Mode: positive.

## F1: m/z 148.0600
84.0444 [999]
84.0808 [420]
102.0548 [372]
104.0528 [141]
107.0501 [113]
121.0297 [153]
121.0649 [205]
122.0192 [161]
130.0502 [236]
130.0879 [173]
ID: [M+H]+ of C5H9NO4; best candidate, uncertain: glutamic acid, NC(CCC(=O)O)C(=O)O. This scan alone may not settle the call. Confidence 0.52. Retention 99 s.
Fragment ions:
84.0444: C4H6NO+ (loss of CH2O2 + H2O)
102.0548: C4H8NO2+ (loss of CH2O2)
130.0502: C5H8NO3+ (loss of H2O)
Structure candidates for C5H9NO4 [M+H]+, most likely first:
glutamic acid, NC(CCC(=O)O)C(=O)O: 0.52
4-Hydroxyglutamate semialdehyde, NC(CC(O)C=O)C(=O)O: 0.04
3,5-dihydroxypyrrolidine-2-carboxylic acid, O=C(O)C1NC(O)CC1O: 0.03
something else: 0.41

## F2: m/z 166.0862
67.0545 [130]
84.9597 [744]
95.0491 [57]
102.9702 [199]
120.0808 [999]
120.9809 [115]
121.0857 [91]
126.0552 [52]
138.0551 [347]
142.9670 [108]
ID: [M+H]+ of C9H11NO2, probably Phenylalanine, NC(Cc1ccccc1)C(=O)O. Confidence 0.71. Retention 87 s.
Fragment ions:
67.0545: C5H7+ (loss of C4H5NO2)
95.0491: C6H7O+ (loss of C3H5NO)
120.0808: C8H10N+ phenylalanine immonium
126.0552: C6H8NO2+ (loss of C3H4)
138.0551: C7H8NO2+ (loss of C2H4)
Structure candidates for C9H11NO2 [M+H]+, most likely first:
Phenylalanine, NC(Cc1ccccc1)C(=O)O: 0.71
2-amino-2-cyclohepta-2,4,6-trien-1-ylacetic acid, NC(C(=O)O)C1C=CC=CC=C1: 0.04
something else: 0.25

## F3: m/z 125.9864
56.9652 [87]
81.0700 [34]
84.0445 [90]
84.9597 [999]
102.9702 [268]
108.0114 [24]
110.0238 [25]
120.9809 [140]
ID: Reads as calcium adduct ion (CaC3H4NO2+). Confidence 0.65. Retention 85 s.

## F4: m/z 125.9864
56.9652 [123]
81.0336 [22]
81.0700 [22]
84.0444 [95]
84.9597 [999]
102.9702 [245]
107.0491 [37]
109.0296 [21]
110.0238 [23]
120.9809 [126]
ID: Reads as calcium adduct ion (CaC3H4NO2+). Confidence 0.65. Retention 98 s.

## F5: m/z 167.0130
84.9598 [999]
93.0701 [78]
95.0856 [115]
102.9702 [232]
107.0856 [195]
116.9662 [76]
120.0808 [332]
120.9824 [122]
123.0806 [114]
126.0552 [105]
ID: Reads as calcium adduct ion (CaC5H7N2O2+). Confidence 0.54. Retention 111 s.

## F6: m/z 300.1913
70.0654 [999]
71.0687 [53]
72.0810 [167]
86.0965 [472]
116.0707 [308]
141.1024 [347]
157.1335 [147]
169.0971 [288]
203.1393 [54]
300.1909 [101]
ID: [M+H]+ of C14H25N3O4; a weak lead is Ala-Pro-Ile, CCC(C)C(NC(=O)C1CCCN1C(=O)C(C)N)C(=O)O or something close to it. Likely class: Carboxylic acids and derivatives. Confidence 0.51. Retention 93 s.
Fragment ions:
70.0654: C4H8N+
72.0810: C4H10N+
86.0965: C5H12N+
116.0707: C5H10NO2+
141.1024: C7H13N2O+
157.1335: C8H17N2O+
169.0971: C8H13N2O2+
203.1393: C9H19N2O3+ (loss of C5H7NO)
300.1909: precursor
Structure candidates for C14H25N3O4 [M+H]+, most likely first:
Ala-Pro-Ile, CCC(C)C(NC(=O)C1CCCN1C(=O)C(C)N)C(=O)O: 0.10
Ala-Pro-Leu, CC(C)CC(NC(=O)C1CCCN1C(=O)C(C)N)C(=O)O: 0.05
something else: 0.85

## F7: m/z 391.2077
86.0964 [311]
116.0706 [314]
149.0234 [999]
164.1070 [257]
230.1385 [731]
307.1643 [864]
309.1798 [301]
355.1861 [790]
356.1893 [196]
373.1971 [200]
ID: C17H31N2O8+; most likely C17H30N2O8 as [M+H]+. No structure assigned. This scan alone may not settle the call. Confidence 0.84. Retention 83 s.
Fragment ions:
86.0964: C5H12N+
116.0706: C5H10NO2+
149.0234: C8H5O3+
164.1070: C10H14NO+
230.1385: C11H20NO4+
307.1643: C16H23N2O4+ (loss of CH8O4)
309.1798: C16H25N2O4+ (loss of CH6O4)
355.1861: C17H27N2O6+ (loss of 2 H2O)
373.1971: C17H29N2O7+ (loss of H2O)

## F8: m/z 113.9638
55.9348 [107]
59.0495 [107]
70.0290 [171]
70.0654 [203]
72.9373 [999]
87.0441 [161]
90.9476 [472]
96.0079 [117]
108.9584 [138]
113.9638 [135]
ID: Reads as iron adduct ion (FeC2H4NO+). Confidence 0.97. Retention 81 s.

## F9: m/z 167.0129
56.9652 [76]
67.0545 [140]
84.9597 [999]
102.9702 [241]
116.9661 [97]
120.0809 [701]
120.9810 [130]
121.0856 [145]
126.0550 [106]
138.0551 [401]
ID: Reads as inorganic or metal-containing ion. Confidence 0.80. Retention 84 s.

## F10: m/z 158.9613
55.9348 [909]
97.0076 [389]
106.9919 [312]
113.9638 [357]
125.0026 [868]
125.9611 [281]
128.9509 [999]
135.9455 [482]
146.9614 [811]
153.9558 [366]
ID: Reads as inorganic or metal-containing ion. Confidence 0.80. Retention 93 s.

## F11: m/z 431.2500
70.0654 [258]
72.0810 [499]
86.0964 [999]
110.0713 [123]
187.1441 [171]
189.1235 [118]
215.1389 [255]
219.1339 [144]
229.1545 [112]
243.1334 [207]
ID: [M+H]+ of C19H34N4O7; a weak lead is CCC(C)C(N)C(=O)NC(C)C(=O)NC(C(=O)NC(CCC(=O)O)C(=O)O)C(C)C or something close to it. Confidence 0.51. Retention 105 s.
Fragment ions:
70.0654: C4H8N+
72.0810: C4H10N+
86.0964: C5H12N+
110.0713: C5H8N3+
187.1441: C9H19N2O2+
189.1235: C8H17N2O3+
215.1389: C10H19N2O3+
219.1339: C9H19N2O4+
229.1545: C11H21N2O3+
243.1334: C11H19N2O4+

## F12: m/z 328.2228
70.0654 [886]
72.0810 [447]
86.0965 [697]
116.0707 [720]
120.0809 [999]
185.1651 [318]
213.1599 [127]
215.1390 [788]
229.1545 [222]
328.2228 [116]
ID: C16H30N3O4+; most likely C16H29N3O4 as [M+H]+. No structure assigned. Likely class: Carboxylic acids and derivatives. Confidence 1.00. Retention 111 s.
Fragment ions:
70.0654: C4H8N+
72.0810: C4H10N+
86.0965: C5H12N+
116.0707: C5H10NO2+
120.0809: C8H10N+
185.1651: C10H21N2O+
213.1599: C11H21N2O2+
215.1390: C10H19N2O3+
229.1545: C11H21N2O3+ (loss of C5H9NO)
328.2228: precursor
Structure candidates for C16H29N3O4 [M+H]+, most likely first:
Ile-Val-Pro, CCC(C)C(N)C(=O)NC(C(=O)N1CCCC1C(=O)O)C(C)C: 0.09
Ile-Pro-Val, CCC(C)C(N)C(=O)N1CCCC1C(=O)NC(C(=O)O)C(C)C: 0.07
Val-Ile-Pro, CCC(C)C(NC(=O)C(N)C(C)C)C(=O)N1CCCC1C(=O)O: 0.03
something else: 0.81

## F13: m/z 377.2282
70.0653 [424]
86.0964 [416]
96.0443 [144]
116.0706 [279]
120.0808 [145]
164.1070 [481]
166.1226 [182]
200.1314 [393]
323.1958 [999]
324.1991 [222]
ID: C17H33N2O7+; most likely C17H32N2O7 as [M+H]+. No structure assigned. Confidence 0.71. Retention 105 s.
Fragment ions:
70.0653: C4H8N+
86.0964: C5H12N+
96.0443: C5H6NO+
116.0706: C5H10NO2+
120.0808: C8H10N+
164.1070: C10H14NO+
166.1226: C10H16NO+
200.1314: C13H16N2+•
323.1958: C17H27N2O4+ (loss of 3 H2O)

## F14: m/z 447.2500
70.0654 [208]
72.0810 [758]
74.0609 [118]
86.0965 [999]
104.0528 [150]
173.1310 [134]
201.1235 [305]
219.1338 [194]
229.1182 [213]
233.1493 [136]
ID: Small ions: 86.0965 C5H12N+, 74.0609 C3H8NO+, 72.0810 C4H10N+, 70.0654 C4H8N+. Ranked ion formulas (unconfirmed): C24H35N2O6+, score 0.38; C21H39N2O6S+, score 0.23. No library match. Retention 104 s.

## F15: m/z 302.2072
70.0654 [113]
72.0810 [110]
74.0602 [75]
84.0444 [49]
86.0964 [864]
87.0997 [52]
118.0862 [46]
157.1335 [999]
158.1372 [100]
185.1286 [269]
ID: [M+H]+ of C14H27N3O4; a weak lead is Ala-Ile-Val, CCC(C)C(NC(=O)C(C)N)C(=O)NC(C(=O)O)C(C)C or something close to it. Confidence 0.57. Retention 104 s.
Fragment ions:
70.0654: C4H8N+
72.0810: C4H10N+
74.0602: C3H8NO+
84.0444: C4H6NO+
86.0964: C5H12N+
118.0862: C5H12NO2+
157.1335: C8H17N2O+
185.1286: C9H17N2O2+
Structure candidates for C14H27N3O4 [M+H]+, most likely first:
Ala-Ile-Val, CCC(C)C(NC(=O)C(C)N)C(=O)NC(C(=O)O)C(C)C: 0.57
Ala-Leu-Val, CC(C)CC(NC(=O)C(C)N)C(=O)NC(C(=O)O)C(C)C: 0.06
something else: 0.37

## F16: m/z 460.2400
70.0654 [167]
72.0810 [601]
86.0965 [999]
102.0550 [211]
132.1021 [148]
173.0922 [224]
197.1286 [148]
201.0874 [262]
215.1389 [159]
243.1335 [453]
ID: C19H34N5O8+; most likely C19H33N5O8 as [M+H]+. No structure assigned. Confidence 0.85. Retention 94 s.
Fragment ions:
70.0654: C4H8N+
72.0810: C4H10N+
86.0965: C5H12N+
102.0550: C4H8NO2+
132.1021: C6H14NO2+
173.0922: C7H13N2O3+
197.1286: C10H17N2O2+
201.0874: C8H13N2O4+
215.1389: C10H19N2O3+
243.1335: C11H19N2O4+

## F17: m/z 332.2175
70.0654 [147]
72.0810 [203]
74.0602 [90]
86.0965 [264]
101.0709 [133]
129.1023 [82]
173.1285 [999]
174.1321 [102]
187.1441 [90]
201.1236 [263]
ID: C15H30N3O5+; most likely C15H29N3O5 as [M+H]+. No structure assigned. Confidence 0.96. Retention 111 s.
Fragment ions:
70.0654: C4H8N+
72.0810: C4H10N+
74.0602: C3H8NO+
86.0965: C5H12N+
101.0709: C4H9N2O+
129.1023: C6H13N2O+
173.1285: C8H17N2O2+
187.1441: C9H19N2O2+
201.1236: C9H17N2O3+
Structure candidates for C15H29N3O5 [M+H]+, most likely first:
Thr-Val-Leu, CC(C)CC(NC(=O)C(NC(=O)C(N)C(C)O)C(C)C)C(=O)O: 0.20
Thr-Val-Ile, CCC(C)C(NC(=O)C(NC(=O)C(N)C(C)O)C(C)C)C(=O)O: 0.14
something else: 0.66

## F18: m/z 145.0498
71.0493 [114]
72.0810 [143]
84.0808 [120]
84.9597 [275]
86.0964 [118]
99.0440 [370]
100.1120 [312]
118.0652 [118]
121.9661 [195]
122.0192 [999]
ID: Precursor loses CH2O2 to 99.0440, C2H2O3 to 71.0493. No confident formula. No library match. Retention 88 s.

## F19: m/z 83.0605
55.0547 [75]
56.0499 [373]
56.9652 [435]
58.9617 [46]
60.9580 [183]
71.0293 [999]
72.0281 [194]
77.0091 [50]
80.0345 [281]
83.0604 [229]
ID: Tentative composition C4H7N2+. The call may need more than this one scan. Some main peaks are unassigned, so the spectrum may be mixed. Retention 102 s.

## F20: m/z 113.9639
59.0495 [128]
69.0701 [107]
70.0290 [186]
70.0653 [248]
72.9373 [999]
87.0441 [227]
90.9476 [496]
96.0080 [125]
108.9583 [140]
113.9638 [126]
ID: Reads as iron adduct ion (FeC2H4NO+). Confidence 0.97. Retention 102 s.

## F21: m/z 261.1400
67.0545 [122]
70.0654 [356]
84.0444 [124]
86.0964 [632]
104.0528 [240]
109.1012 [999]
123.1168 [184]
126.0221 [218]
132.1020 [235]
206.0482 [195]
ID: Small ions: 123.1168 C9H15+, 109.1012 C8H13+, 86.0964 C5H12N+, 84.0444 C4H6NO+, 70.0654 C4H8N+, 67.0545 C5H7+. No confident formula. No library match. Retention 91 s.

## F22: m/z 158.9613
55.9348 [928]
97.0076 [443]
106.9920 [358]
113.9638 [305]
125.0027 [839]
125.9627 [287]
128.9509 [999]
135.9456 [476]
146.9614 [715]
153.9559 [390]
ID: Reads as inorganic or metal-containing ion. Confidence 0.80. Retention 108 s.

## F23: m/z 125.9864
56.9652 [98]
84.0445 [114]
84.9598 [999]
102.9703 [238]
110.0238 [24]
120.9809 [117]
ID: Reads as calcium adduct ion (CaC3H4NO2+). Confidence 0.65. Retention 108 s.

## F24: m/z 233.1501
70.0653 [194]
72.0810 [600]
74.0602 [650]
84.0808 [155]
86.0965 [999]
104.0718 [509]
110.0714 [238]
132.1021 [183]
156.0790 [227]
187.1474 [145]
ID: Likely Thr-Ile, CCC(C)C(NC(=O)C(N)C(C)O)C(=O)O or a close isomer (C10H20N2O4, [M+H]+). Likely class: Carboxylic acids and derivatives. Confidence 0.76. Retention 92 s.
Fragment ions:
70.0653: C4H8N+
72.0810: C4H10N+
74.0602: C3H8NO+
84.0808: C5H10N+
86.0965: C5H12N+
104.0718: C4H10NO2+
132.1021: C6H14NO2+
Structure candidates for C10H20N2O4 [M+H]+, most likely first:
Threonylleucine, CC(C)CC(NC(=O)C(N)C(C)O)C(=O)O: 0.12
Thr-Ile, CCC(C)C(NC(=O)C(N)C(C)O)C(=O)O: 0.08
something else: 0.80

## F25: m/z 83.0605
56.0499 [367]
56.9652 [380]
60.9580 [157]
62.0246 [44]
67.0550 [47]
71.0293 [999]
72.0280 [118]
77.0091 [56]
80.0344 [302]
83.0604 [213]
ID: Tentative composition C4H7N2+. The call may need more than this one scan. Some main peaks are unassigned, so the spectrum may be mixed. Retention 91 s.

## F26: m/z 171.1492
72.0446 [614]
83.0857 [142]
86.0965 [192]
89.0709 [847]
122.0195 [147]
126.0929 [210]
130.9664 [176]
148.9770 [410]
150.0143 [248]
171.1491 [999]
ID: [M+H]+ of C9H18N2O; best candidate, uncertain: 3-Cyclohexyl-1,1-dimethylurea, CN(C)C(=O)NC1CCCCC1. Confidence 0.60. Retention 94 s.
Fragment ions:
72.0446: C3H6NO+ (loss of C6H13N)
83.0857: C6H11+ (loss of C3H8N2O)
86.0965: C5H12N+ (loss of C4H7NO)
89.0709: C3H9N2O+ (loss of C6H10)
171.1491: precursor
Structure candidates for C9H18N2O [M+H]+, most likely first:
3-Cyclohexyl-1,1-dimethylurea, CN(C)C(=O)NC1CCCCC1: 0.60
something else: 0.40

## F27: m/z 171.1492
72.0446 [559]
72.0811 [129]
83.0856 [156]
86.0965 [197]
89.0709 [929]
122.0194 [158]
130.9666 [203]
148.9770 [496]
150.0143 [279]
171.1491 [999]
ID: [M+H]+ of C9H18N2O; best candidate, uncertain: 3-Cyclohexyl-1,1-dimethylurea, CN(C)C(=O)NC1CCCCC1. Confidence 0.60. Retention 83 s.
Fragment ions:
72.0446: C3H6NO+ (loss of C6H13N)
72.0811: C4H10N+ (loss of C5H9NO)
83.0856: C6H11+ (loss of C3H8N2O)
86.0965: C5H12N+ (loss of C4H7NO)
89.0709: C3H9N2O+ (loss of C6H10)
171.1491: precursor
Structure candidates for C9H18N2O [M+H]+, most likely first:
3-Cyclohexyl-1,1-dimethylurea, CN(C)C(=O)NC1CCCCC1: 0.60
something else: 0.40

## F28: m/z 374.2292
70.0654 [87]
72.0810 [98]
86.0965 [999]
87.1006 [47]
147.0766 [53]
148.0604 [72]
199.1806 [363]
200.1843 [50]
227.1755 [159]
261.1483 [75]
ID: [M+H]+ of C17H31N3O6; a weak lead is Ile-Ile-Glu, CCC(C)C(N)C(=O)NC(C(=O)NC(CCC(=O)O)C(=O)O)C(C)CC or something close to it. Confidence 0.51. Retention 84 s.
Fragment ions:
70.0654: C4H8N+
72.0810: C4H10N+
86.0965: C5H12N+
147.0766: C5H11N2O3+
148.0604: C5H10NO4+
199.1806: C11H23N2O+
227.1755: C12H23N2O2+
261.1483: C16H21O3+
Structure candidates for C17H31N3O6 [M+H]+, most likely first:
Ile-Ile-Glu, CCC(C)C(N)C(=O)NC(C(=O)NC(CCC(=O)O)C(=O)O)C(C)CC: 0.16
Leu-Leu-Glu, CC(C)CC(N)C(=O)NC(CC(C)C)C(=O)NC(CCC(=O)O)C(=O)O: 0.10
Ile-Leu-Glu, CCC(C)C(N)C(=O)NC(CC(C)C)C(=O)NC(CCC(=O)O)C(=O)O: 0.07
Leu-Ile-Glu, CCC(C)C(NC(=O)C(N)CC(C)C)C(=O)NC(CCC(=O)O)C(=O)O: 0.05
something else: 0.62

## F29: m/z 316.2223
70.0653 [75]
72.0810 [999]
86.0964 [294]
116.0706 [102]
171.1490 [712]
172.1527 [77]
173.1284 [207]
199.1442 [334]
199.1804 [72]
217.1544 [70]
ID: Likely CC(C)C(N)C(=O)NC(C(=O)NC(C(=O)O)C(C)C)C(C)C or a close isomer (C15H29N3O4, [M+H]+). Likely class: Polypeptides. Confidence 0.71. Retention 100 s.
Fragment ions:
70.0653: C4H8N+
72.0810: C4H10N+
86.0964: C5H12N+
116.0706: C5H10NO2+
171.1490: C9H19N2O+
173.1284: C8H17N2O2+
199.1442: C10H19N2O2+
199.1804: C11H23N2O+
217.1544: C10H21N2O3+ (loss of C5H9NO)
Structure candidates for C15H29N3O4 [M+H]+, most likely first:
CC(C)C(N)C(=O)NC(C(=O)NC(C(=O)O)C(C)C)C(C)C: 0.71
something else: 0.29

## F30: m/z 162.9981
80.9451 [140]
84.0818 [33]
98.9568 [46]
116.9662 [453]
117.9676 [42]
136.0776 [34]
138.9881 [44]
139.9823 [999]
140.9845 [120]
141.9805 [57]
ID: Reads as inorganic or metal-containing ion. Confidence 0.80. Retention 96 s.

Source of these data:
Organism or sample type: Mus musculus
Acquired on: Q Exactive
Preparation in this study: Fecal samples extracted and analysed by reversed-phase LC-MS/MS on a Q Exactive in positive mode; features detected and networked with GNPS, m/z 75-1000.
Run details: medium: high-fat diet; treatment: intermittent hypoxia and hypercapnia; genotype: Ldlr knockout; material: feces; method: RPLC positive mode Q Exactive; health: obstructive sleep apnea model; time: age 13 weeks
Dataset: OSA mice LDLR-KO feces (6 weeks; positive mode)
